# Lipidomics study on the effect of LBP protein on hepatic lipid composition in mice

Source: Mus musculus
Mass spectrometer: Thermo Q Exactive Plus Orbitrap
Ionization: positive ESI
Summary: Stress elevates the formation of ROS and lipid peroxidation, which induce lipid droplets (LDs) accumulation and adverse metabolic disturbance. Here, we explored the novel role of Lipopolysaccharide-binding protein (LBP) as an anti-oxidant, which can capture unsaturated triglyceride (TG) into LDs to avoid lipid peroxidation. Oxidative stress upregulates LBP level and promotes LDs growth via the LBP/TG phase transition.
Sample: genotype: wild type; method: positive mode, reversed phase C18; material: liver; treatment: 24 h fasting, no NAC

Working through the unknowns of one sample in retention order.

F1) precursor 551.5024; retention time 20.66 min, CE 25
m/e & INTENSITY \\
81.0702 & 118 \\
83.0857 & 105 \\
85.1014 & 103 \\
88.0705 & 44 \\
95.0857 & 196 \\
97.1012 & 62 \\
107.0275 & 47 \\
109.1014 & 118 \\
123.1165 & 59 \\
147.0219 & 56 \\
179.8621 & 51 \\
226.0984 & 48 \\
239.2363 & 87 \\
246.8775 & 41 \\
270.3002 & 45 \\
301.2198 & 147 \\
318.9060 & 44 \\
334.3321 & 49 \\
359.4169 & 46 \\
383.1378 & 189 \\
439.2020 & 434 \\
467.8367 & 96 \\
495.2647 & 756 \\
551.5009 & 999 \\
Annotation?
Small ions: 109.1014 C8H13+, 95.0857 C7H11+, 85.1014 C6H13+, 83.0857 C6H11+, 81.0702 C6H9+.

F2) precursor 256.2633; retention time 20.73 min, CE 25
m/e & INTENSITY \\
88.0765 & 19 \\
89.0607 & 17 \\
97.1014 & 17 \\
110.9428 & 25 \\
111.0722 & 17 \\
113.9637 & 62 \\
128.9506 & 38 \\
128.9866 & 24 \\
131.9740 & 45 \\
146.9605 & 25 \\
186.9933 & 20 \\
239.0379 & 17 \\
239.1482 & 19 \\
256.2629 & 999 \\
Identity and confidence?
Composition C16H34NO+; not identified further. A better scan would help confirm this.

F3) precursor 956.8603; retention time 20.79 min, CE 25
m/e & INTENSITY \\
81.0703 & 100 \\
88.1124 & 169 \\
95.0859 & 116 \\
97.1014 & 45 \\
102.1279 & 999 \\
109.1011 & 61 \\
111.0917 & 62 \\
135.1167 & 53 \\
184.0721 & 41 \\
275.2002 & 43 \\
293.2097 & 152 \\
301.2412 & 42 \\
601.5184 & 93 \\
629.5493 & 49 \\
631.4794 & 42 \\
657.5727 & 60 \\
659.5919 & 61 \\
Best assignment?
Ion formula probably C61H114NO6+. Likely class: Glycerolipids. (p = 0.76)

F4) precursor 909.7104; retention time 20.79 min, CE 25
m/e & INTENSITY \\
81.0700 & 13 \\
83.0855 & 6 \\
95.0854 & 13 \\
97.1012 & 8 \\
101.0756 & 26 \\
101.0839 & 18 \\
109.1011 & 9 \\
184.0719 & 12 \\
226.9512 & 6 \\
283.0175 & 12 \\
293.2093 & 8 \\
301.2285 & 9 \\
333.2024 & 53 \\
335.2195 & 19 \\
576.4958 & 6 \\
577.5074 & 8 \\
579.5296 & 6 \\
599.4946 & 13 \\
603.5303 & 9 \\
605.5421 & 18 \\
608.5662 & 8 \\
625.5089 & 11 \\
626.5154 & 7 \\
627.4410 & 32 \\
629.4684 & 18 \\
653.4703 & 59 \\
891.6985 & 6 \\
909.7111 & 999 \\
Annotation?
Small ions: 109.1011 C8H13+, 97.1012 C7H13+, 95.0854 C7H11+, 83.0855 C6H11+, 81.0700 C6H9+.

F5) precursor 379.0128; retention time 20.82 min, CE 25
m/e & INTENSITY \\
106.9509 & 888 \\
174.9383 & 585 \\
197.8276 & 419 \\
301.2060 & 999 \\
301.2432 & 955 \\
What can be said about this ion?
Reads as inorganic or metal-containing ion. A better scan would help confirm this. (p = 0.78)

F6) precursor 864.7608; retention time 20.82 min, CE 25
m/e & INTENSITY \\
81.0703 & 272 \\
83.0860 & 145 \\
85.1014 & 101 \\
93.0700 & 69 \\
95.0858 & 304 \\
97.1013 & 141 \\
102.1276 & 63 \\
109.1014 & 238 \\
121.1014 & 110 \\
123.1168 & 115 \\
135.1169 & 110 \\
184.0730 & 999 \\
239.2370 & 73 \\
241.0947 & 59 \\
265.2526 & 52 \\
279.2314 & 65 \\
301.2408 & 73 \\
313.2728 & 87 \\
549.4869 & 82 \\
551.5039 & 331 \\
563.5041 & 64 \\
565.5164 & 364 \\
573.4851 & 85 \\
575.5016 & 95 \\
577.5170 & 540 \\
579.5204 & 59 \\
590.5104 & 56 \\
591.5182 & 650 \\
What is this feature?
Small ions: 109.1014 C8H13+, 97.1013 C7H13+, 95.0858 C7H11+, 83.0860 C6H11+, 81.0703 C6H9+.

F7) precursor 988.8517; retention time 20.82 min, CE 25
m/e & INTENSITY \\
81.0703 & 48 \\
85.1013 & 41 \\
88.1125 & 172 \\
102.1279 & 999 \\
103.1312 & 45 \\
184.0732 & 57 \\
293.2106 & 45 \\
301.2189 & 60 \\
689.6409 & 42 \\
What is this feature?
Small ions: 102.1279 C6H16N+, 88.1125 C5H14N+.

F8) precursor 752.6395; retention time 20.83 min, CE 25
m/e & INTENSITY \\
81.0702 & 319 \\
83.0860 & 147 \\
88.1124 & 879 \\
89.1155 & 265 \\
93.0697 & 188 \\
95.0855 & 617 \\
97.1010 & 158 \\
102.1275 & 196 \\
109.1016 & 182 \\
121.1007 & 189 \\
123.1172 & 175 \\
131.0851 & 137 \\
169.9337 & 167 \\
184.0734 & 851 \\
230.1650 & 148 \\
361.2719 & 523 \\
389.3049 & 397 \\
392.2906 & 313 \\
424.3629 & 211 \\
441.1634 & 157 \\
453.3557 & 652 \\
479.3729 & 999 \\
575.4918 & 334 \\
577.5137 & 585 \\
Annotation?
Small ions: 121.1007 C9H13+, 102.1275 C6H16N+, 95.0855 C7H11+, 88.1124 C5H14N+, 81.0702 C6H9+.

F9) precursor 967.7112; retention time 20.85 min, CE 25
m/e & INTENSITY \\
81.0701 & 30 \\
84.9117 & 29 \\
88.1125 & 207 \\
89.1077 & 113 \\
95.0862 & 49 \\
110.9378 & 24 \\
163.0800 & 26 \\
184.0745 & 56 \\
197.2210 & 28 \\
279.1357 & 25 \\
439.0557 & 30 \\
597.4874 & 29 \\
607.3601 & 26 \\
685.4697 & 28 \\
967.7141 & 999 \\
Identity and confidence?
Small ions: 95.0862 C7H11+, 89.1077 C4H13N2+, 88.1125 C5H14N+, 81.0701 C6H9+.

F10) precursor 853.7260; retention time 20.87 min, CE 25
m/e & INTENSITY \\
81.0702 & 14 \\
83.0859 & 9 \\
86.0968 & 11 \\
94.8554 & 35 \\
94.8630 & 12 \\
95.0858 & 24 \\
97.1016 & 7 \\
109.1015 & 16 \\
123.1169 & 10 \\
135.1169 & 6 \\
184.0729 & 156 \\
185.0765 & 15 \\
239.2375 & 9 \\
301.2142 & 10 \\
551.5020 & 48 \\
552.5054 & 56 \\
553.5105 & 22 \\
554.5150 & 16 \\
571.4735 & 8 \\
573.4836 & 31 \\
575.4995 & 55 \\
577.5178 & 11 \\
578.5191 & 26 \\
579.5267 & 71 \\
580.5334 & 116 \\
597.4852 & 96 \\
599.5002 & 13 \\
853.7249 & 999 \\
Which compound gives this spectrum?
Small ions: 123.1169 C9H15+, 109.1015 C8H13+, 95.0858 C7H11+, 86.0968 C5H12N+, 81.0702 C6H9+.

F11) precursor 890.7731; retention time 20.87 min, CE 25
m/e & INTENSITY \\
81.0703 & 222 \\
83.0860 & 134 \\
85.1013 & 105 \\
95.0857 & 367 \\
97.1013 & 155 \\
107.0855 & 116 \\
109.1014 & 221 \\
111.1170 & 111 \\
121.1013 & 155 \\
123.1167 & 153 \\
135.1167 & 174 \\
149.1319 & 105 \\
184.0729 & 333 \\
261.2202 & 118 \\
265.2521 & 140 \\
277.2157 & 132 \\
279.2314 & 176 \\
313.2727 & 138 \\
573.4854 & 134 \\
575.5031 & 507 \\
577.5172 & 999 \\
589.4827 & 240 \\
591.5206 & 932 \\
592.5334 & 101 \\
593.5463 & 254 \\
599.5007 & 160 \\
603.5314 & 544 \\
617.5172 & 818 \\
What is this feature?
Small ions: 135.1167 C10H15+, 109.1014 C8H13+, 97.1013 C7H13+, 95.0857 C7H11+, 81.0703 C6H9+.

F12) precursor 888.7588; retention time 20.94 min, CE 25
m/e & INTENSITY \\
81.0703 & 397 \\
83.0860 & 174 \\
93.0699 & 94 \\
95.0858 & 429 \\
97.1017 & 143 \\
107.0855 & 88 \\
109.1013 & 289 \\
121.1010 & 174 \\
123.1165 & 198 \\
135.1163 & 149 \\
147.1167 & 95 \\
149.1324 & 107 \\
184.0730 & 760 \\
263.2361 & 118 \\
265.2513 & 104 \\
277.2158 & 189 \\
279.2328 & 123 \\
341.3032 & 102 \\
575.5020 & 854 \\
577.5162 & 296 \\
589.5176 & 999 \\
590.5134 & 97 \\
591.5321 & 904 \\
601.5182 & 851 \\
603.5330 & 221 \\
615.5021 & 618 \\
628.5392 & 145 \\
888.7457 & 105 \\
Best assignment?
Small ions: 123.1165 C9H15+, 109.1013 C8H13+, 95.0858 C7H11+, 83.0860 C6H11+, 81.0703 C6H9+.

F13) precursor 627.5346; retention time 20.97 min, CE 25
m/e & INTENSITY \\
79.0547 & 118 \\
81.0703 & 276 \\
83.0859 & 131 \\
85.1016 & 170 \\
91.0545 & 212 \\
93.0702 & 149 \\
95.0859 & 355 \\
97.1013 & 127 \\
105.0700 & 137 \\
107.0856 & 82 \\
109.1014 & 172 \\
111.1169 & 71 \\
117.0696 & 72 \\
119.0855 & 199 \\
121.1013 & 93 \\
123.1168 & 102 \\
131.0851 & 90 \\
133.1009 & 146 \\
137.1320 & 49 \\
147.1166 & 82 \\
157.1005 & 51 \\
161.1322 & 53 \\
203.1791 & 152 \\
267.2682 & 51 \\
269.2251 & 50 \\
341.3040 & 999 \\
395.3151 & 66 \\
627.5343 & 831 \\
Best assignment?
Composition C41H71O4+; not identified further. Likely class: Glycerolipids. (p = 0.96)

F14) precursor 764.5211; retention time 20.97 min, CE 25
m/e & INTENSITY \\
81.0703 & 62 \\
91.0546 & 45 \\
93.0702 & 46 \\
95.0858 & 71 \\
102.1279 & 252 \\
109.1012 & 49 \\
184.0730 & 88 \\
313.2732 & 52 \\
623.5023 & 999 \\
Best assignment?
Mass differences fit C2H8NO4P to 623.5023. Composition C43H75NO8P+; not identified further.

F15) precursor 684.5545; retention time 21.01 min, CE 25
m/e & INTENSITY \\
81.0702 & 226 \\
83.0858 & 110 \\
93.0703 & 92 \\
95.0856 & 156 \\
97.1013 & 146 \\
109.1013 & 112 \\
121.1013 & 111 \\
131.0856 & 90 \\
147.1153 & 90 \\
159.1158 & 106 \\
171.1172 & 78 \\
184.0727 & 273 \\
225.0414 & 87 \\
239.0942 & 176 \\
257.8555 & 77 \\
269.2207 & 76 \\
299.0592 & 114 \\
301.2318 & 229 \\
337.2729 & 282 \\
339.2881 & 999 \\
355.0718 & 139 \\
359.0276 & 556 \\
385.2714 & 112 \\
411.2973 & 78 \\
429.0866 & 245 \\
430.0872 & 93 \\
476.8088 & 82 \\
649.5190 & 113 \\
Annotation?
Mass differences fit H2O + NH3 to 649.5190. Composition C43H74NO5+; not identified further.

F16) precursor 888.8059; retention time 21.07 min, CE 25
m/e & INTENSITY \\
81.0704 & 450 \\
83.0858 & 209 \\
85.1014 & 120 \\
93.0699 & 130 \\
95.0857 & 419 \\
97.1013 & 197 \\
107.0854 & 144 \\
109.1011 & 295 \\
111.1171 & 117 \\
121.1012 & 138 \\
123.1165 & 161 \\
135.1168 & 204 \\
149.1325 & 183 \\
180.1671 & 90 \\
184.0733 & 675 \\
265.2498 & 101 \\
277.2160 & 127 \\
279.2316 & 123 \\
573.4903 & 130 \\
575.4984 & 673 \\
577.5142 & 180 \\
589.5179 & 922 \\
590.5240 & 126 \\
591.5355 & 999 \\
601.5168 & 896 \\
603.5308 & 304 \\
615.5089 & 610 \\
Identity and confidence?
Small ions: 135.1168 C10H15+, 109.1011 C8H13+, 95.0857 C7H11+, 83.0858 C6H11+, 81.0704 C6H9+.

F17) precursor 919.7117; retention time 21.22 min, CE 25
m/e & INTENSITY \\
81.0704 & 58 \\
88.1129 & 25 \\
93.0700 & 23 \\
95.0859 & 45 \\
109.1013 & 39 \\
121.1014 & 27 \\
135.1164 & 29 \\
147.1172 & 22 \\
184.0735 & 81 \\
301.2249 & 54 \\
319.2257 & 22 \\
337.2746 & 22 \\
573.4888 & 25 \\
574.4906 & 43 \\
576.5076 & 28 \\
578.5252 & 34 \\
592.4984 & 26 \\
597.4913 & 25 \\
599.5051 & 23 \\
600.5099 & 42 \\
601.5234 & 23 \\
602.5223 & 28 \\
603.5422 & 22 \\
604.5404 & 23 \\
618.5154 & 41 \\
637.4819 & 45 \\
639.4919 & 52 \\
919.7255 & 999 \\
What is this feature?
Small ions: 135.1164 C10H15+, 121.1014 C9H13+, 109.1013 C8H13+, 95.0859 C7H11+, 81.0704 C6H9+.

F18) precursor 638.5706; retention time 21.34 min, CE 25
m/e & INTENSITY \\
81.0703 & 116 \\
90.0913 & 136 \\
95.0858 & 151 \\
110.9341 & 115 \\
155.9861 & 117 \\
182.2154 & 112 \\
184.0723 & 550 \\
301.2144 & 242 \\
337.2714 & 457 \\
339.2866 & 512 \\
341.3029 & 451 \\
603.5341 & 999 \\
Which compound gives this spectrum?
Mass differences fit H2O + NH3 to 603.5341. Small ions: 95.0858 C7H11+, 90.0913 C4H12NO+, 81.0703 C6H9+.

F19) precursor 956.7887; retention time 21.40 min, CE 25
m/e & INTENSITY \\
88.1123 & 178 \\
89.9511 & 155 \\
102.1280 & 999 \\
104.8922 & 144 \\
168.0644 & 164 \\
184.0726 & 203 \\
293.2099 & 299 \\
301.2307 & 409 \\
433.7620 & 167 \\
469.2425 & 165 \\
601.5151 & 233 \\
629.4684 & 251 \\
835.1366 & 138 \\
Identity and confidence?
Small ions: 102.1280 C6H16N+, 88.1123 C5H14N+.
